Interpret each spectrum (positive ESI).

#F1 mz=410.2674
strong (>30%): 238.2530 [C16H32N+]
medium (5-30%): 155.0101 [C3H8O5P+] 239.2557 256.2653 [C16H34NO+] 410.2655 [precursor]
weak (<5%): 84.0822 98.9854 [H4O4P+] 123.0427 139.0059 205.0832 257.2631 336.2272 392.2503 393.2577
Interpretation: Likely formula C19H40NO6P ([M+H]+, ion C19H41NO6P+). This scan alone may not settle the call. Retention 6.0 min.

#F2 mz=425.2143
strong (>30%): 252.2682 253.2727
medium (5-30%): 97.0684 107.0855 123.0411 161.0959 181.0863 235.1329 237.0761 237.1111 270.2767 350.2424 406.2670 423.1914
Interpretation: Ion formula probably C20H34NaO8+. The call may need more than this one scan. Much of the strong signal is not assigned to this ion. Retention 6.2 min.

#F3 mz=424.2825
strong (>30%): 252.2695 [C17H34N+]
medium (5-30%): 253.2712 270.2788 [C17H36NO+] 350.2471 [C17H37NO4P+ loss of C3H6O2]
weak (<5%): 84.0818 98.9853 123.0410 123.0814 155.0092 181.0843 271.2863 406.2689 [C20H41NO5P+ loss of H2O] 424.2820 [precursor]
Interpretation: Likely the lipid LPE O-15:1 (C20H42NO6P, [M+H]+). Retention 6.2 min.

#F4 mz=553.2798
strong (>30%): 553.2810 [precursor]
medium (5-30%): 465.2300 [C28H33O6+ loss of C2H9NaO2] 523.2716 524.2736 525.2833 [C29H42NaO7+ loss of CO] 551.2639
weak (<5%): 123.0414 193.0844 237.1087 253.1367 450.2401 495.2819 522.2629 535.2686 [C30H40NaO7+ loss of H2O]
Interpretation: Ion formula probably C30H42NaO8+. This scan alone may not settle the call. Retention 6.8 min.

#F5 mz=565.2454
strong (>30%): 565.2442 [precursor]
weak (<5%): 113.0618 123.0415 123.0815 [C8H11O+] 139.0745 [C8H11O2+] 181.0841 209.0759 235.1334 239.0864 [C19H11+] 265.1069 279.1211 506.2359 507.2407 [C31H31N4O3+ loss of C2H2O2] 537.2443
Interpretation: Ion formula probably C33H33N4O5+. Likely class: Tetrapyrroles and derivatives. This scan alone may not settle the call. Retention 7.0 min.

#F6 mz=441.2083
strong (>30%): 123.0410 123.0796 [C8H11O+] 147.1157 181.0811 237.1100
medium (5-30%): 137.0576 169.0479 [C6H10NaO4+] 177.1326 193.0850 195.0971 223.0983 237.1491 [C14H21O3+] 255.1165 279.1212 [C13H20NaO5+]
Interpretation: Likely formula C20H34O9 ([M+Na]+, ion C20H34NaO9+). This scan alone may not settle the call. Retention 7.5 min.

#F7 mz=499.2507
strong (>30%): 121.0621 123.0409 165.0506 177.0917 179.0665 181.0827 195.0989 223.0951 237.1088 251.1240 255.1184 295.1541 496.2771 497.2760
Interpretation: Unassigned. Retention 7.9 min.

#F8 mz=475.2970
strong (>30%): 251.0452 [C12H12O4P+] 307.1078 [C16H20O4P+] 308.1126 363.1714 [C20H28O4P+]
medium (5-30%): 121.0630 123.0411 123.0814 [C8H11O+] 181.0817 193.0818 197.0782 252.0441 255.1226 364.1784 417.3363
Interpretation: Likely formula C28H43O4P ([M+H]+, ion C28H44O4P+). Retention 8.0 min.
Ranked candidates for C28H43O4P [M+H]+: 0.44 bis(2,4-ditert-butylphenyl) hydrogen phosphate, CC(C)(C)c1ccc(OP(=O)(O)Oc2ccc(C(C)(C)C)cc2C(C)(C)C)c(C(C)(C)C)c1; 0.07 bis(2,6-ditert-butylphenyl) hydrogen phosphate, CC(C)(C)c1cccc(C(C)(C)C)c1OP(=O)(O)Oc1c(C(C)(C)C)cccc1C(C)(C)C; 0.04 bis(4-tert-butylphenyl) 2-ethylhexyl phosphate, CCCCC(CC)COP(=O)(Oc1ccc(C(C)(C)C)cc1)Oc1ccc(C(C)(C)C)cc1; 0.03 CC(C)(C)CC(C)(C)c1ccc(OP(=O)(O)Oc2ccc(C(C)(C)CC(C)(C)C)cc2)cc1; 0.42 not listed

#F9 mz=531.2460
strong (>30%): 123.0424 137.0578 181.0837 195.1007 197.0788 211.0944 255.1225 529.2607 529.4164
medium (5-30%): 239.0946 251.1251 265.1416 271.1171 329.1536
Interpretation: Ion formula probably C25H39O12+. This scan alone may not settle the call. Much of the strong signal is not assigned to this ion. Retention 8.5 min.

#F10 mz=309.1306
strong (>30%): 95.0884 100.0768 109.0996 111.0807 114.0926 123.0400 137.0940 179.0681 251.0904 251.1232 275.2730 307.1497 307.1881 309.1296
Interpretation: Ion formula probably C14H22NaO6+. This scan alone may not settle the call. Retention 9.1 min.

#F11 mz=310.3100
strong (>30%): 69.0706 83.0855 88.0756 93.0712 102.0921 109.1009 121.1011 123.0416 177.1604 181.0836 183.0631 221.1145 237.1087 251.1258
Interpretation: Ion formula probably C20H40NO+. This scan alone may not settle the call. Retention 9.2 min.

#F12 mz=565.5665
strong (>30%): 282.2794 [C18H36NO+] 310.3111 [C20H40NO+]
medium (5-30%): 123.0419 181.0840 209.0770 255.1184 281.2942 [C18H37N2+] 283.2827 299.3053 [C18H39N2O+] 309.3270 [C20H41N2+] 311.3135 323.1439 327.3369 [C20H43N2O+] 565.5674 [precursor]
Interpretation: Likely N-[2-(hexadecanoylamino)ethyl]octadecanamide, CCCCCCCCCCCCCCCCCC(=O)NCCNC(=O)CCCCCCCCCCCCCCC or a close isomer (C36H72N2O2, [M+H]+). Retention 9.2 min.
Ranked candidates for C36H72N2O2 [M+H]+: 0.74 N-[2-(hexadecanoylamino)ethyl]octadecanamide, CCCCCCCCCCCCCCCCCC(=O)NCCNC(=O)CCCCCCCCCCCCCCC; 0.26 not listed

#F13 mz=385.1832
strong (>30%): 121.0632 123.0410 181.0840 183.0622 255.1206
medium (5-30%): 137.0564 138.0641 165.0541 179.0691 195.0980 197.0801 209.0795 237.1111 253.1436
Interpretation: Ion formula probably C17H30NaO8+. Retention 9.4 min.

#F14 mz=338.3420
strong (>30%): 83.0860 [C6H11+] 93.0704 [C7H9+] 95.0863 [C7H11+] 97.1014 [C7H13+] 100.0752 [C5H10NO+] 107.0858 [C8H11+] 109.1010 [C8H13+] 111.0809 [C7H11O+] 114.0913 [C6H12NO+] 121.1018 [C9H13+] 135.1170 [C10H15+] 149.1321 [C11H17+] 163.1481 [C12H19+] 338.3425 [precursor]
Interpretation: Likely formula C22H43NO ([M+H]+, ion C22H44NO+). Likely class: Fatty Acyls. Retention 9.7 min.

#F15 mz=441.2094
strong (>30%): 123.0419 179.0683 181.0827 195.0983 197.0790 209.0780 237.1089 237.1449 [C12H22NaO3+] 251.1241 [C12H20NaO4+] 255.1197 267.1181 439.2309
medium (5-30%): 183.0620 311.1465 [C14H24NaO6+]
Interpretation: Likely formula C20H34O9 ([M+Na]+, ion C20H34NaO9+). This scan alone may not settle the call. Retention 9.7 min.

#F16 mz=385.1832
strong (>30%): 121.0623 123.0423 181.0825 183.0626 197.0784 255.1198
medium (5-30%): 123.0811 [C8H11O+] 137.0566 138.0655 139.0724 [C6H12NaO2+] 179.0687 179.1048 195.0986 223.0961
Interpretation: Ion formula probably C17H30NaO8+. Retention 9.9 min.

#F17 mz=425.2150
strong (>30%): 123.0417 179.0675 181.0836 193.0836 195.0983 223.0931 237.1096 425.2151 [precursor]
medium (5-30%): 137.0570 177.0887 183.0625 251.1242 [C12H20NaO4+] 293.1355 [C14H22NaO5+] 295.1491
Interpretation: Likely formula C20H34O8 ([M+Na]+, ion C20H34NaO8+). This scan alone may not settle the call. Retention 10.0 min.

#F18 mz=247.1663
strong (>30%): 124.0869 [C6H10N3+]
medium (5-30%): 148.0882 [C8H10N3+ loss of C4H9N3] 165.1143 [C8H13N4+ loss of C4H6N2]
weak (<5%): 83.0612 [C4H7N2+] 84.0646 107.0594 [C6H7N2+] 125.0932
Interpretation: Ion formula probably C12H19N6+. Retention 10.1 min.

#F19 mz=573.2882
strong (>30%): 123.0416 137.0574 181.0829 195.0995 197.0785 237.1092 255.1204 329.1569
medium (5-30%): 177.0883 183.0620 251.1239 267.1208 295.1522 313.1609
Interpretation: Tentative formulas, best first: C26H46NaO12+, score 0.13. Retention 10.1 min.

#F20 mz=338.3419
strong (>30%): 69.0719 83.0855 [C6H11+] 93.0695 [C7H9+] 95.0862 [C7H11+] 97.0652 [C6H9O+] 97.1016 [C7H13+] 100.0772 107.0860 [C8H11+] 111.0797 [C7H11O+] 121.1018 [C9H13+] 125.0951 [C8H13O+] 135.1172 [C10H15+] 149.1324 [C11H17+] 338.3409 [precursor]
Interpretation: Likely formula C22H43NO ([M+H]+, ion C22H44NO+). Likely class: Fatty Acyls. Retention 10.2 min.

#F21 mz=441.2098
strong (>30%): 123.0417 137.0576 181.0827 195.0975 197.0780 209.0787 237.1089 251.1229
medium (5-30%): 121.0628 179.0676 183.0636 235.1286 237.1460 [C12H22NaO3+] 255.1206
Interpretation: Likely formula C20H34O9 ([M+Na]+, ion C20H34NaO9+). This scan alone may not settle the call. Retention 10.2 min.

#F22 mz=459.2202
strong (>30%): 121.0623 123.0419 137.0572 181.0822 183.0622 197.0777 255.1193 269.1361 [C12H22NaO5+]
medium (5-30%): 139.0723 [C6H12NaO2+] 165.0528 193.0832 195.1004 253.1026 329.1554 [C14H26NaO7+]
Interpretation: Ion formula probably C20H36NaO10+. Another ion of the same compound would help confirm this. Retention 10.2 min.

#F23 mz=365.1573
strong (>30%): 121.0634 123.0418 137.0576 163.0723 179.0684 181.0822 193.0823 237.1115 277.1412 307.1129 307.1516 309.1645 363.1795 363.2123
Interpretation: Not annotated. Retention 10.3 min.

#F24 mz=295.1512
strong (>30%): 179.0665 237.1082
medium (5-30%): 107.0854 [C8H11+] 121.1010 [C9H13+] 123.0424 179.1036 180.0733 195.0991 207.0989 [C10H16NaO3+ loss of C4H8O2] 223.0927 235.0950 [C11H16NaO4+ loss of C3H8O] 293.1366 293.1726 295.1552
Interpretation: Ion formula probably C14H24NaO5+. Retention 10.3 min.
Ranked candidates for C14H24O5 [M+Na]+: 0.16 1,2-bis[(4S)-2,2-dimethyl-1,3-dioxolan-4-yl]but-3-en-2-ol, C=CC(O)(CC1COC(C)(C)O1)C1COC(C)(C)O1; 0.84 not listed

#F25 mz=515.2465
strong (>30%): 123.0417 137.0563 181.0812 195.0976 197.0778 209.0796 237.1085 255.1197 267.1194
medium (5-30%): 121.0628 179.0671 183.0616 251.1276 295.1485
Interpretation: Ion formula probably C23H40NaO11+. This scan alone may not settle the call. Retention 10.3 min.

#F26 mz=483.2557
strong (>30%): 123.0413 137.0567 163.0724 [C8H12NaO2+] 181.0841 193.0849 195.0999 209.0785 223.0939 235.1287 237.1090 295.1517 351.1796 [C17H28NaO6+] 481.2621 483.2552 [precursor]
Interpretation: Ion formula probably C23H40NaO9+. This scan alone may not settle the call. Retention 10.4 min.

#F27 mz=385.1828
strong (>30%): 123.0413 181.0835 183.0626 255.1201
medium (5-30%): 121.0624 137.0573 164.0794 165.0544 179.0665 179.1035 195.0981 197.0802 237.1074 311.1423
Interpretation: Ion formula probably C17H30NaO8+. Retention 10.5 min.

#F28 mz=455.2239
strong (>30%): 123.0412 137.0576 181.0822 193.0838 197.0782 209.0776 237.1087 255.1196 267.1202
medium (5-30%): 165.0520 183.0623 223.0947 251.1258 [C12H20NaO4+] 325.1652 [C17H25O6+]
Interpretation: Likely formula C21H36O9 ([M+Na]+, ion C21H36NaO9+). This scan alone may not settle the call. Retention 10.5 min.

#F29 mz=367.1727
strong (>30%): 123.0419 179.0665 181.0841 183.0634 193.0808 209.0792 223.0929 237.1095 307.1508 [C15H24NaO5+ loss of C2H4O2] 365.1941 367.1718 [precursor]
medium (5-30%): 121.0642 137.0565 309.1692
Interpretation: Likely formula C17H28O7 ([M+Na]+, ion C17H28NaO7+). This scan alone may not settle the call. Retention 10.5 min.

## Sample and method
Organism: Ceratotherium simum simum
MS platform: maXis
Preparation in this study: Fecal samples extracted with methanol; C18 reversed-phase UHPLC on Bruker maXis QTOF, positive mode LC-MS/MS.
Extract: methanol
Material: feces
Method: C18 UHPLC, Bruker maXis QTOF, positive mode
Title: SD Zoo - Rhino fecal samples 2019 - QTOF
Keywords: rhino, transition, fecal metabolome
